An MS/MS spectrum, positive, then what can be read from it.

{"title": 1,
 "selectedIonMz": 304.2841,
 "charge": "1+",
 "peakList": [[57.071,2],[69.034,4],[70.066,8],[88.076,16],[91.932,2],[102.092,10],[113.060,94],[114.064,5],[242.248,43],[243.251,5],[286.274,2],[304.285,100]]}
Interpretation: C17H38NO3+; most likely C17H37NO3 as [M+H]+. No structure assigned. Estimated probability 0.79. Eluted at 128 s.
Possible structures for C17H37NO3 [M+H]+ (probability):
  18% CCCCCCCCCCCN(CCO)CCOCCO (in silico)
  82% not listed
Annotated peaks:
  69.034 = C4H5O+
  70.066 = C4H8N+
  88.076 = C4H10NO+
  102.092 = C5H12NO+
  113.060 = C6H9O2+
  242.248 = C15H32NO+ loss of C2H6O2
  304.285 = C17H38NO3+ (precursor)

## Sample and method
Organism: Homo sapiens
MS platform: Q-Exactive
Preparation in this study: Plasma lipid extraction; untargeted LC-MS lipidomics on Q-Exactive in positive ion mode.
Method: positive mode LC-MS, Q-Exactive
Material: plasma
Clinical group: early-stage lung cancer
Data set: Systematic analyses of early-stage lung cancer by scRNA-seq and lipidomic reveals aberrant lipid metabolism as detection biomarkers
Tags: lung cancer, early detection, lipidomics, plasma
